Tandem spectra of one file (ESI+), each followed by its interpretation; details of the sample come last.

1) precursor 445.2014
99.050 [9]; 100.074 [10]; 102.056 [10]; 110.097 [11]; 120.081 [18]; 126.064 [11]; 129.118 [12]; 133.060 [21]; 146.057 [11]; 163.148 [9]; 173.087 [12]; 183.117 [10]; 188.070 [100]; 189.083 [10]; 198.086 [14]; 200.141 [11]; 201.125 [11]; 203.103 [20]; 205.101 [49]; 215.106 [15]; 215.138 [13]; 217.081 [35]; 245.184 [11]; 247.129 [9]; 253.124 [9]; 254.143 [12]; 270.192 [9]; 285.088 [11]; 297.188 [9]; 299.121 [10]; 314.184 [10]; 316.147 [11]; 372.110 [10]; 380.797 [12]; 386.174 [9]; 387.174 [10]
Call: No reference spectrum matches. No confident formula. By mass alone: 163.148 C12H19+, 120.081 C8H10N+, 110.097 C7H12N+. Possible markers: 120.081 (phenylalanine immonium). Observed at 160 s.

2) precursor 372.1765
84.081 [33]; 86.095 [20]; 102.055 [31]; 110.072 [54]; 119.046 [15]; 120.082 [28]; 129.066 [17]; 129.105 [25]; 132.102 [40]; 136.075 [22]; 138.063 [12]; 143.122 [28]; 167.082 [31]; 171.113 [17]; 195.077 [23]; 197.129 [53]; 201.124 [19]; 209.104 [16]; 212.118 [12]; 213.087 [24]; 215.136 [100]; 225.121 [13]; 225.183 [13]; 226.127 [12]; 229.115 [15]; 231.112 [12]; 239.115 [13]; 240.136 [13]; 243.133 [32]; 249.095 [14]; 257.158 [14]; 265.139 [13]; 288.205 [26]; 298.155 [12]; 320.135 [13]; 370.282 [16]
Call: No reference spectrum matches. No confident formula. Losses from the precursor: C5H7NO3 to 243.133. By mass alone: 171.113 C8H15N2O2+, 132.102 C6H14NO2+, 129.066 C5H9N2O2+, 102.055 C4H8NO2+, 84.081 C5H10N+. Possible markers: 84.081 (lysine or pipecolate immonium). Observed at 197 s.

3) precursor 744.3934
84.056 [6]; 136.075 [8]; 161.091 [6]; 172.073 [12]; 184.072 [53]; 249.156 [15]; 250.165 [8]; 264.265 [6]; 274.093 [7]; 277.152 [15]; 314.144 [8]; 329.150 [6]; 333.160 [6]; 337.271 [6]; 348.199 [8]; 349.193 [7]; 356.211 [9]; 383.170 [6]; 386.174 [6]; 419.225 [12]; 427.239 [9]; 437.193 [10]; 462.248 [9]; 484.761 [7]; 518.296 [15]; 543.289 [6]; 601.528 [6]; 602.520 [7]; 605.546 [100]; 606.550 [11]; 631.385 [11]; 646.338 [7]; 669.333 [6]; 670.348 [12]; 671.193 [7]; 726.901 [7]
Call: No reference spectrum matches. No confident formula. By mass alone: 136.075 C8H10NO+, 84.056 C3H6N3+. Observed at 376 s.

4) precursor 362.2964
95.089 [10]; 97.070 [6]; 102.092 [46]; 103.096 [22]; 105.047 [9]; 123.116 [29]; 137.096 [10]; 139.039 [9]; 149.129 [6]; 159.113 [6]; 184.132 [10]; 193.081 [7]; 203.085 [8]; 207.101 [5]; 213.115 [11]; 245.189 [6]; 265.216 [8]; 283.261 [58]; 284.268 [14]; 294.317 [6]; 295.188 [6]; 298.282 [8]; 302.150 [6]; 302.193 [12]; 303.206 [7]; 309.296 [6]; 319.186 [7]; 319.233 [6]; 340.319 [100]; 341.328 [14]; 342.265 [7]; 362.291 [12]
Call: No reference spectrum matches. No confident formula. By mass alone: 159.113 C7H15N2O2+, 139.039 C7H7O3+, 137.096 C9H13O+, 123.116 C9H15+. Observed at 462 s.

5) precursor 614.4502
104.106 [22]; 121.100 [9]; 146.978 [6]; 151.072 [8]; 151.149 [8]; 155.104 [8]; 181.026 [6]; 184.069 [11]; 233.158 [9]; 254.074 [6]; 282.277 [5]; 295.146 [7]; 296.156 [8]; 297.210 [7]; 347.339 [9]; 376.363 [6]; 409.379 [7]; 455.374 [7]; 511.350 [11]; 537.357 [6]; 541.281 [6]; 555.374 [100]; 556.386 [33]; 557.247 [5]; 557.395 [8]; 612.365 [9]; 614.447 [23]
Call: Best ion formula, uncertain: C32H66NNaO6P+. Observed at 590 s.

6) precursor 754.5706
109.099 [2]; 111.116 [3]; 146.983 [8] [C4H4O4P+]; 164.007 [6]; 184.073 [100]; 185.080 [3]; 279.272 [2]; 307.297 [3]; 337.275 [10]; 339.289 [15] [C21H39O3+]; 340.294 [3]; 361.274 [3]; 362.280 [2]; 363.288 [17] [C23H39O3+]; 364.295 [5]; 365.270 [2]; 365.302 [5]; 389.305 [10] [C25H41O3+]; 390.275 [5] [C20H41NO4P+]; 390.305 [4]; 391.308 [3]; 392.289 [3]; 441.241 [2]; 551.501 [4] [C35H67O4+]; 573.481 [7]; 574.491 [3]; 611.537 [15] [C41H71O3+]; 612.546 [7] [C37H75NO3P+]; 613.556 [13] [C41H73O3+]; 614.561 [3]; 697.482 [8]; 698.503 [2]; 709.514 [3]; 751.563 [3]; 752.557 [4]; 754.569 [2] [precursor]
Call: Best ion formula, uncertain: C43H81NO7P+. Observed at 612 s.

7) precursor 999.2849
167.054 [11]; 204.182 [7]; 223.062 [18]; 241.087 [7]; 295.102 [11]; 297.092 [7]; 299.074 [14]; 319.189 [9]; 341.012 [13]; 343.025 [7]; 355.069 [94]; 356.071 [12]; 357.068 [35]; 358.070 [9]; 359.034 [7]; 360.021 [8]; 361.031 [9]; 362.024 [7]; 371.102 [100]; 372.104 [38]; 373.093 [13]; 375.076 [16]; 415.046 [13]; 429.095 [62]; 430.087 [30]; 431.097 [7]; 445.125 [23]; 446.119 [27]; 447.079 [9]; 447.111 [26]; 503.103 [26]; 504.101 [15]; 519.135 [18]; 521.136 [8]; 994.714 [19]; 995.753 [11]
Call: Likely siloxane background ion. This scan alone may not settle the call. Observed at 672 s.

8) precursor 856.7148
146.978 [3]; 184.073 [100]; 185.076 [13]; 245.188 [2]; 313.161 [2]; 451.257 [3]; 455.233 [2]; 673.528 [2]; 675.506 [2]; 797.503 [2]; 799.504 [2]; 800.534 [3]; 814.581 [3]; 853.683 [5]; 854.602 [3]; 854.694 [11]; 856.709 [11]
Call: Likely formula C50H98NO7P ([M+H]+, ion C50H99NO7P+). Observed at 737 s.

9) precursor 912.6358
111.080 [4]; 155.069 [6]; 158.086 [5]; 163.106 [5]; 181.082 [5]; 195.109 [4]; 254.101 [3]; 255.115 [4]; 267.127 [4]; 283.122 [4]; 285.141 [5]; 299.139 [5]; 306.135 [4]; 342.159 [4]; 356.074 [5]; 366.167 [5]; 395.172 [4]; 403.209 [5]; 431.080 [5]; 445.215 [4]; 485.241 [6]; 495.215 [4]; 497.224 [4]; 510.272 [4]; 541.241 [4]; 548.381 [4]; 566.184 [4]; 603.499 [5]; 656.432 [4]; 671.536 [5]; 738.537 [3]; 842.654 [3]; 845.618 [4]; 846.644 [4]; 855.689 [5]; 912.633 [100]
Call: Best ion formula, uncertain: C48H91NNaO13+. Another ion of the same compound would help confirm this. Observed at 769 s.

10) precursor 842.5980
123.040 [11] [C5H8NaO2+]; 146.979 [29]; 147.970 [8]; 155.078 [8]; 179.133 [8]; 184.073 [100]; 209.084 [10] [C14H11NO+•]; 235.124 [7]; 249.144 [7]; 253.105 [9]; 289.143 [7] [C17H21O4+]; 311.148 [10]; 321.282 [8]; 323.147 [13]; 327.144 [9]; 333.125 [8]; 339.303 [8] [C25H39+]; 358.145 [7]; 361.244 [11]; 371.204 [8]; 423.224 [8]; 427.209 [8]; 431.185 [8]; 503.392 [8]; 659.539 [21] [C45H71O3+]; 661.527 [7] [C39H75NaO4P+]; 697.508 [10]; 698.658 [9]; 781.509 [17]; 783.539 [59]; 784.526 [22] [C44H76NNaO7P+ (C4H10 lost)]; 785.546 [33] [C45H79NaO7P+ (C3H7N lost)]; 786.529 [12]; 840.596 [11]; 840.715 [8]; 842.601 [49] [precursor]
Call: Best ion formula, uncertain: C48H86NNaO7P+. Another ion of the same compound would help confirm this. Observed at 779 s.

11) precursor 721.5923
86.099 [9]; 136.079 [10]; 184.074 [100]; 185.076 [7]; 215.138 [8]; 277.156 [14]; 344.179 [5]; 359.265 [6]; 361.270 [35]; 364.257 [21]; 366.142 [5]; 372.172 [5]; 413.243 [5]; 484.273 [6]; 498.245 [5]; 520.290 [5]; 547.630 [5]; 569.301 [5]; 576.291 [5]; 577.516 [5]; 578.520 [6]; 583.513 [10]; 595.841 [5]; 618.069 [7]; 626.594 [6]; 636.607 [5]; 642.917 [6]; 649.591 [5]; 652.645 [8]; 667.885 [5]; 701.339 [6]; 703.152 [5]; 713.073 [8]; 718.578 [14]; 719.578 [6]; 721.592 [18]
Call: Tentatively the lipid PC O-32:0 (C40H82NO7P, [M+H]+). The selected precursor is its M+1 isotope peak. Observed at 811 s.

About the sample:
Species: Homo sapiens
Mass spectrometer: maXis
Sample: clinical group: cystic fibrosis; method: Bruker maXis Impact II, C18 reversed-phase LC-MS/MS; material: sputum; extract: ethyl acetate and methanol
Project: Longitudinal CF Sputum Samples
